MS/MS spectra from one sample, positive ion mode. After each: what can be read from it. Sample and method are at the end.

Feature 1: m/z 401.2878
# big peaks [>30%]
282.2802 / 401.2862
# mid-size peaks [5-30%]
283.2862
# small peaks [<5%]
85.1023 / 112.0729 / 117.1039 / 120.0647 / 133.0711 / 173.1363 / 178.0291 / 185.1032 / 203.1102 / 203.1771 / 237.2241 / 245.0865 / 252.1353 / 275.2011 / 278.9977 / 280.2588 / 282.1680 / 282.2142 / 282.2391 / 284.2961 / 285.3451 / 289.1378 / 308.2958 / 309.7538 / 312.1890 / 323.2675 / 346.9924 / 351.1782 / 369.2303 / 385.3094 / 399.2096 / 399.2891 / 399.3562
Ion formula probably C20H42NaO6+. Another ion of the same compound would help confirm this. RT 5.7 min.

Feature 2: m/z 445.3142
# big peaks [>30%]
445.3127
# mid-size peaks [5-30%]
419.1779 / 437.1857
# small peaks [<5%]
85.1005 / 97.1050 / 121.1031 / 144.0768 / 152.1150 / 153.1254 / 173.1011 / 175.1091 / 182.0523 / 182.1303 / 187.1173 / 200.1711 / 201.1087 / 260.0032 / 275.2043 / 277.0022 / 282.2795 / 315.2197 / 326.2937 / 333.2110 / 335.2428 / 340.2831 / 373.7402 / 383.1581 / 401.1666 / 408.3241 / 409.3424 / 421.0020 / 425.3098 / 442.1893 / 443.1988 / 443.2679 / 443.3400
Ion formula probably C22H46NaO7+. Another ion of the same compound would help confirm this. RT 5.7 min.

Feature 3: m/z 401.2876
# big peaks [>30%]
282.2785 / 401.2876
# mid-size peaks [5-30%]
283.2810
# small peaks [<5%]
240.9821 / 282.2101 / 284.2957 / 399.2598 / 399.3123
Composition C20H42NaO6+; not identified further. Another ion of the same compound would help confirm this. RT 5.7 min.

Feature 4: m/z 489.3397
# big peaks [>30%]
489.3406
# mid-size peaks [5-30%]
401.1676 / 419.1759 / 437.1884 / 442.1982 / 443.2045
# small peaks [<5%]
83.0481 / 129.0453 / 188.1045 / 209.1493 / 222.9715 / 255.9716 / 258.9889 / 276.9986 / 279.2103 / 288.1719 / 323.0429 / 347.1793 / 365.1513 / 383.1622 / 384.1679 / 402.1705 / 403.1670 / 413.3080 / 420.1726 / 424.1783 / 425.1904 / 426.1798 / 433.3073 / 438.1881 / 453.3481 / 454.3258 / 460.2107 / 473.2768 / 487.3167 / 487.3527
Composition C24H50NaO8+; not identified further. Another ion of the same compound would help confirm this. RT 5.7 min.

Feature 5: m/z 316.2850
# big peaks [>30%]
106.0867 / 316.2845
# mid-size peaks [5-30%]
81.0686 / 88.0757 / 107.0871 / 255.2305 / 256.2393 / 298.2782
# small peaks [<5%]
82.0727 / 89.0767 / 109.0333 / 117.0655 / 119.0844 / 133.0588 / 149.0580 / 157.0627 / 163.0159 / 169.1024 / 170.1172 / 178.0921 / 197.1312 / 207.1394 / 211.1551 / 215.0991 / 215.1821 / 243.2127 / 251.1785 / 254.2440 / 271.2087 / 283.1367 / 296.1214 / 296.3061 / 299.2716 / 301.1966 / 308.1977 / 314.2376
Ion C18H38NO3+, likely [M+H]+ of C18H37NO3; structure open. A better scan would help confirm this. RT 5.7 min.
Chance of each structure for C18H37NO3 [M+H]+: N,N-bis(2-hydroxyethyl)tetradecanamide, CCCCCCCCCCCCCC(=O)N(CCO)CCO (0.17); not listed (0.83)
Peaks: 88.0757 C4H10NO+; 106.0867 C4H12NO2+; 255.2305 C16H31O2+; 316.2845 C18H38NO3+ precursor

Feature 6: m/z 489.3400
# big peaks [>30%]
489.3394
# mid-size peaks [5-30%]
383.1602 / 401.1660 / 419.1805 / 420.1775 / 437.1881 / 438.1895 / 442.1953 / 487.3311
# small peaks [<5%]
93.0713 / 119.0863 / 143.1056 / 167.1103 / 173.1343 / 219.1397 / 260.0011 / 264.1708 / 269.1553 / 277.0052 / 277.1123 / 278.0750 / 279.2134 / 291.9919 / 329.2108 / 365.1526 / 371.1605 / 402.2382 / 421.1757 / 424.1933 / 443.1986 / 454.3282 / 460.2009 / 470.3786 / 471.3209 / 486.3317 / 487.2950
Composition C24H50NaO8+; not identified further. Another ion of the same compound would help confirm this. RT 5.7 min.

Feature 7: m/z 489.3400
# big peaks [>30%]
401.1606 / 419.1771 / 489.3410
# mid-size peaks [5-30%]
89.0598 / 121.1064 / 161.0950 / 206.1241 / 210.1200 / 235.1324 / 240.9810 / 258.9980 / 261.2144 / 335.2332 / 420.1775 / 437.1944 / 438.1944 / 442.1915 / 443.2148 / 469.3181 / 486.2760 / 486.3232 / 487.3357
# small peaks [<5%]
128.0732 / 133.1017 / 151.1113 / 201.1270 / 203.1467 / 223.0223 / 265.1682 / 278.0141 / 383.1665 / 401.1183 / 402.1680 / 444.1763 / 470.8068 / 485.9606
Composition C24H50NaO8+; not identified further. Another ion of the same compound would help confirm this. Much of the strong signal is not assigned to this ion. RT 5.8 min.

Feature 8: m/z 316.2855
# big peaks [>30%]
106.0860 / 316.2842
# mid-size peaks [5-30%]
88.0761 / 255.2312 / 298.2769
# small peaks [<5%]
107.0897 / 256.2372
Likely N,N-bis(2-hydroxyethyl)tetradecanamide, CCCCCCCCCCCCCC(=O)N(CCO)CCO or a close isomer (C18H37NO3, [M+H]+). Likely class: Fatty Acyls. RT 5.8 min.
Chance of each structure for C18H37NO3 [M+H]+: N,N-bis(2-hydroxyethyl)tetradecanamide, CCCCCCCCCCCCCC(=O)N(CCO)CCO (0.73); not listed (0.27)
Peaks: 88.0761 C4H10NO+; 106.0860 C4H12NO2+; 255.2312 C16H31O2+; 316.2842 C18H38NO3+ precursor

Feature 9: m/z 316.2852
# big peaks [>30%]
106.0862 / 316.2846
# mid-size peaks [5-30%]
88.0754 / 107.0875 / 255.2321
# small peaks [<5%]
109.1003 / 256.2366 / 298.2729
Likely N,N-bis(2-hydroxyethyl)tetradecanamide, CCCCCCCCCCCCCC(=O)N(CCO)CCO or a close isomer (C18H37NO3, [M+H]+). Likely class: Fatty Acyls. RT 5.8 min.
Chance of each structure for C18H37NO3 [M+H]+: N,N-bis(2-hydroxyethyl)tetradecanamide, CCCCCCCCCCCCCC(=O)N(CCO)CCO (0.73); not listed (0.27)
Peaks: 88.0754 C4H10NO+; 106.0862 C4H12NO2+; 255.2321 C16H31O2+; 298.2729 C18H36NO2+; 316.2846 C18H38NO3+ precursor

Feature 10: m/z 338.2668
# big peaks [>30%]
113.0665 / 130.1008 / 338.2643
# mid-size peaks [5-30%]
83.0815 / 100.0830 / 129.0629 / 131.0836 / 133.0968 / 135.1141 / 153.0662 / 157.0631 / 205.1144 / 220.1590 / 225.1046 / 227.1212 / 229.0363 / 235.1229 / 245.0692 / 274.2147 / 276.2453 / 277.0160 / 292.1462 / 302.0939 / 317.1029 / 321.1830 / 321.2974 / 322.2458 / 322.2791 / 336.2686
Composition C18H37NNaO3+; not identified further. Another ion of the same compound would help confirm this. Much of the strong signal is not assigned to this ion. RT 5.8 min.

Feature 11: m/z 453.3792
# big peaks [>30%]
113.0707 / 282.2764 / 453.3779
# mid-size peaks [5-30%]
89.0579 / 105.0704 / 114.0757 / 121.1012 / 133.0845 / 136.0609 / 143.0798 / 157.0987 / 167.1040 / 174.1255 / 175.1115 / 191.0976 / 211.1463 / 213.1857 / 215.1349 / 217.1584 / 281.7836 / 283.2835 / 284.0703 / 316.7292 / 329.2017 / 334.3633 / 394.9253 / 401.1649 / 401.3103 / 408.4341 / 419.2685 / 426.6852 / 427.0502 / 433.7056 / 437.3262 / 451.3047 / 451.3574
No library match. No confident formula. Small ions: 121.1012 C9H13+, 113.0707 C5H9N2O+, 105.0704 C8H9+. RT 5.8 min.

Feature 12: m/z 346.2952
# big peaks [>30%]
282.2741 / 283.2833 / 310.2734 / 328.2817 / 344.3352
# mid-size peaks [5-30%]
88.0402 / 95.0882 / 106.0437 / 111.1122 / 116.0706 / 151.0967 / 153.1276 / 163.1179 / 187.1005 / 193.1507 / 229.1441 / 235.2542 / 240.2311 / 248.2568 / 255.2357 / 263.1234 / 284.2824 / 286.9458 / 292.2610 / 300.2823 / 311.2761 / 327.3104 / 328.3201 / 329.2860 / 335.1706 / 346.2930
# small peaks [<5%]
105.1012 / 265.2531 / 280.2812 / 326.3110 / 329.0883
Composition C19H40NO4+; not identified further. A better scan would help confirm this. RT 5.8 min.

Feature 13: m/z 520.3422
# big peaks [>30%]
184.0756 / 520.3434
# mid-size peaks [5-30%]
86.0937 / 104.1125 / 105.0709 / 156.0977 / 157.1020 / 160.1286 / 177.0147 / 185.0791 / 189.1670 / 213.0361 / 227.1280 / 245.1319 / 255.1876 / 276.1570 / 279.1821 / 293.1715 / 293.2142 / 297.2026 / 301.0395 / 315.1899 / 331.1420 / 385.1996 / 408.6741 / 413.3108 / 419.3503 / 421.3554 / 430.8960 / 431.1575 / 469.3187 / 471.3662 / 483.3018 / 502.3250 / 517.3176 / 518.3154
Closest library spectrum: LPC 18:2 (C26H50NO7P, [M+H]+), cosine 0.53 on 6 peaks; too weak to name it. No confident formula. RT 5.8 min.

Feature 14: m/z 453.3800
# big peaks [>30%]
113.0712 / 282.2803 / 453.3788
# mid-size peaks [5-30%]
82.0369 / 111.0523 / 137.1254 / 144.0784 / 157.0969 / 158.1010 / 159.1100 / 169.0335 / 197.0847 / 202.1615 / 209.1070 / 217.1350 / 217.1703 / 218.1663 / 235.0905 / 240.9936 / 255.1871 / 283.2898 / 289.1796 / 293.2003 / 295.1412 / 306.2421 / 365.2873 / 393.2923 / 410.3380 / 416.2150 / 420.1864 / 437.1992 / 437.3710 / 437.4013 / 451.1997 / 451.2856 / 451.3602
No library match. No confident formula. Small ions: 157.0969 C7H13N2O2+, 113.0712 C5H9N2O+. RT 5.8 min.

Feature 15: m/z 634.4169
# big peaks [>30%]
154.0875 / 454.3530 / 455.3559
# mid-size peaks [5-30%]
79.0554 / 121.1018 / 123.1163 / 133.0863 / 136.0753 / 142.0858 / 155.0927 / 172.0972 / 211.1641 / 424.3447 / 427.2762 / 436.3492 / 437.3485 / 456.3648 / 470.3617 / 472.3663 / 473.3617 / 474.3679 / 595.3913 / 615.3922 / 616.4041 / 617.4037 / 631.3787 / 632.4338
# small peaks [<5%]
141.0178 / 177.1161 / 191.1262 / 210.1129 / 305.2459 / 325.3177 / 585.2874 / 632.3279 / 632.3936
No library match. No confident formula. Mass differences fit H2O to 616.4041, C6H12O6 to 454.3530. Small ions: 172.0972 C8H14NO3+, 142.0858 C7H12NO2+, 136.0753 C8H10NO+, 133.0863 C6H13O3+, 123.1163 C9H15+. RT 5.9 min.

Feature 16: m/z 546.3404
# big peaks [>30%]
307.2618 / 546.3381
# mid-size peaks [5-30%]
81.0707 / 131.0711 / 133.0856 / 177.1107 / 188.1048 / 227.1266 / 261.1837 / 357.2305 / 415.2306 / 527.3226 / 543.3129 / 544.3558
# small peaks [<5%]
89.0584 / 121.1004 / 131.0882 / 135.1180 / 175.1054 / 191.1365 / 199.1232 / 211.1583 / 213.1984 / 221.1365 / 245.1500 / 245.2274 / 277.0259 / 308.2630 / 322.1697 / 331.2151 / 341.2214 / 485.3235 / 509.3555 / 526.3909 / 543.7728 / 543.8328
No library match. No confident formula. Small ions: 133.0856 C6H13O3+, 121.1004 C9H13+. Commonly read as 133.0856 (polyethylene glycol unit), though other structures fit. RT 5.9 min.
